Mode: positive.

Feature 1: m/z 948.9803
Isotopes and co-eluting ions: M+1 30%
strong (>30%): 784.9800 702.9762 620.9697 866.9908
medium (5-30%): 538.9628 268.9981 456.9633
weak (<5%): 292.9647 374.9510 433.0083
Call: Probably not a sample metabolite as such: salt cluster ion, C20H33O24Na11K+. Observed at 5.3 min.

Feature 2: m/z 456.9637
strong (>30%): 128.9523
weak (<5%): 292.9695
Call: Reads as inorganic or metal-containing ion. Observed at 5.3 min.

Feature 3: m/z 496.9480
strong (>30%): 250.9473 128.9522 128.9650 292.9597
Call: Reads as inorganic or metal-containing ion. Observed at 5.3 min.

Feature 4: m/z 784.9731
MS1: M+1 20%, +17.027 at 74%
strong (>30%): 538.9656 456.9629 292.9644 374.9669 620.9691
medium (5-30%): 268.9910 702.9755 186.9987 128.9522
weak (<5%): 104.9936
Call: Probably not a sample metabolite as such: salt cluster ion, C16H27O20Na9K+. A better scan would help confirm this. Observed at 5.4 min.

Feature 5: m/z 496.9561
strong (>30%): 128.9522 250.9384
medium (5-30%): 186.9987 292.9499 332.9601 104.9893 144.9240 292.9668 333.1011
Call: Reads as inorganic or metal-containing ion. A better scan would help confirm this. Observed at 5.4 min.

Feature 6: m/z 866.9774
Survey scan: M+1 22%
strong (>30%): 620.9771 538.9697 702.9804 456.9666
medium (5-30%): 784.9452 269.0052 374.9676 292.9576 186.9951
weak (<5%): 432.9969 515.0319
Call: Probably not a sample metabolite as such: salt cluster ion, C18H28O20F3Na9K+. Observed at 5.4 min.

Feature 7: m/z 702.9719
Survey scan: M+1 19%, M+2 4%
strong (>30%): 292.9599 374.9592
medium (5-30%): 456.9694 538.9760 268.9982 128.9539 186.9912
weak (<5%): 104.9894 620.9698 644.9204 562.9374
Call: Probably not a sample metabolite as such: salt cluster ion, C12H20N2O19Na9+. A better scan would help confirm this. Observed at 5.4 min.

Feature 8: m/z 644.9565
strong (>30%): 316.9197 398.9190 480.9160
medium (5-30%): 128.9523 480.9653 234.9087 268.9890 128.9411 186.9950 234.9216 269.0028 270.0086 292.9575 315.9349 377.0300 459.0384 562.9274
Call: Reads as inorganic or metal-containing ion. Observed at 5.4 min.

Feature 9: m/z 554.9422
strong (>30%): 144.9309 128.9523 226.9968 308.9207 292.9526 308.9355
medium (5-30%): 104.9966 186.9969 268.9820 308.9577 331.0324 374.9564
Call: Reads as inorganic or metal-containing ion. The spectrum may be mixed. Observed at 5.4 min.

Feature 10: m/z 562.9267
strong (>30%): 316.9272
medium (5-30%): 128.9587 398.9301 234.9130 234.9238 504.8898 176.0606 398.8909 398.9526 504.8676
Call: Reads as inorganic or metal-containing ion. A better scan would help confirm this. Observed at 5.4 min.

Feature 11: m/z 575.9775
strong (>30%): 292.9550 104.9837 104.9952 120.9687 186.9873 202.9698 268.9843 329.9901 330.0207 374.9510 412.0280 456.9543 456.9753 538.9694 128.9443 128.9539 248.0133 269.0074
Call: Reads as inorganic or metal-containing ion. Observed at 5.4 min.

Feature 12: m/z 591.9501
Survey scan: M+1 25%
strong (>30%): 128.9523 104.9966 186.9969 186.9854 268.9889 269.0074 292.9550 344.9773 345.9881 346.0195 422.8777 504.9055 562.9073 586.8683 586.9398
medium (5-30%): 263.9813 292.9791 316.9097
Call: Reads as inorganic or metal-containing ion. Observed at 5.4 min.

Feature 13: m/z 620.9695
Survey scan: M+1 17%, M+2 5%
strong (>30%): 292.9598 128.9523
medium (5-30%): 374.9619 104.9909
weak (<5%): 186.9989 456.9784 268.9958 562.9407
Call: Reads as inorganic or metal-containing ion. Observed at 5.4 min.

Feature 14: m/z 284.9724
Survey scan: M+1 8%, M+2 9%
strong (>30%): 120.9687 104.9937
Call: Reads as inorganic or metal-containing ion. Observed at 5.4 min.

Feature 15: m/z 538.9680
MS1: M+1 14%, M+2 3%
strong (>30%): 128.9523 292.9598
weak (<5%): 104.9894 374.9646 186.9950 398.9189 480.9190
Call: Reads as inorganic or metal-containing ion. Observed at 5.4 min.

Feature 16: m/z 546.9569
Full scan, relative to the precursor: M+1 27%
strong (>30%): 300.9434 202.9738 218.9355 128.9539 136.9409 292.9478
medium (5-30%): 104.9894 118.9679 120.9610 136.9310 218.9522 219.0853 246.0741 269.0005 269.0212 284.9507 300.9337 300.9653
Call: Reads as inorganic or metal-containing ion. Observed at 5.4 min.

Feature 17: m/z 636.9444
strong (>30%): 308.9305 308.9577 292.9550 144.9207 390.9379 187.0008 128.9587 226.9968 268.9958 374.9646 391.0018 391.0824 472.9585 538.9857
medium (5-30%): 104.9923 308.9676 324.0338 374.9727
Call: Reads as inorganic or metal-containing ion. Observed at 5.4 min.

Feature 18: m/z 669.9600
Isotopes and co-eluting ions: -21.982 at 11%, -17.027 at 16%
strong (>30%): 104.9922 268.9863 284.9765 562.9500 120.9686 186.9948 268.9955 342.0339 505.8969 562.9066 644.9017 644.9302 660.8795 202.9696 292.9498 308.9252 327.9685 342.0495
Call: Reads as inorganic or metal-containing ion. Observed at 5.5 min.

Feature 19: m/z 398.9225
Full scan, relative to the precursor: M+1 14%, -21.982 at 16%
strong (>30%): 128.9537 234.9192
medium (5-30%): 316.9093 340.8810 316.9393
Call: Reads as inorganic or metal-containing ion. Observed at 5.5 min.

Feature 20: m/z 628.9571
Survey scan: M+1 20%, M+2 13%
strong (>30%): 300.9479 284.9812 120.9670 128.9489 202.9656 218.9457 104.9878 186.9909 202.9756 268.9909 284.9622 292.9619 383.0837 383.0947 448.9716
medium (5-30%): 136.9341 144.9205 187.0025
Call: Reads as inorganic or metal-containing ion. Observed at 5.5 min.

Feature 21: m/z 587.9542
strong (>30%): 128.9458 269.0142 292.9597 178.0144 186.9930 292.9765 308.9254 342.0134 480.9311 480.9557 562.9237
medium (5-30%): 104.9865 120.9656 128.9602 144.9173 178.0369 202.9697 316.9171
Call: Reads as inorganic or metal-containing ion. The spectrum may be mixed. Observed at 5.5 min.

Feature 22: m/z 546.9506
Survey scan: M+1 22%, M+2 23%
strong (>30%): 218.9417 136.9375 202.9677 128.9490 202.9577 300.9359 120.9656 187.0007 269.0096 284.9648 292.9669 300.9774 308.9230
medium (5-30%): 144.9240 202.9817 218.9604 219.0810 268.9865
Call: Reads as inorganic or metal-containing ion. Observed at 5.5 min.

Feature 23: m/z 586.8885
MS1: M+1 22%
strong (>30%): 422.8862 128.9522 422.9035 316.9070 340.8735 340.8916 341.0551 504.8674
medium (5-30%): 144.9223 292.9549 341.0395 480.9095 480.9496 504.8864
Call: Reads as inorganic or metal-containing ion. Observed at 5.5 min.

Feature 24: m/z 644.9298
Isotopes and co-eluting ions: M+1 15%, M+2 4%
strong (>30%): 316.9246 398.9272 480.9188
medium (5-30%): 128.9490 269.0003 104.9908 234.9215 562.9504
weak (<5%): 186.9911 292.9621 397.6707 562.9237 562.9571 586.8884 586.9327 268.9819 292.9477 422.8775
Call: Reads as inorganic or metal-containing ion. Observed at 5.5 min.

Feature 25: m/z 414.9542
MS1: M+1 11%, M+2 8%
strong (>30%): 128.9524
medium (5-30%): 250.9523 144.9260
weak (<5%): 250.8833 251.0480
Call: Reads as inorganic or metal-containing ion. Observed at 5.5 min.

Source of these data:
Source: Homo sapiens
Instrument: ABI Sciex 6600 TripleTOF
Study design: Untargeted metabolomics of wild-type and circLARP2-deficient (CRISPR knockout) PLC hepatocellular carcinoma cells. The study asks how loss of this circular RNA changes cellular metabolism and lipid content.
Genotype: wild type
Strain: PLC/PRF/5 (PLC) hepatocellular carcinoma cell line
Material: Cultured cells
Run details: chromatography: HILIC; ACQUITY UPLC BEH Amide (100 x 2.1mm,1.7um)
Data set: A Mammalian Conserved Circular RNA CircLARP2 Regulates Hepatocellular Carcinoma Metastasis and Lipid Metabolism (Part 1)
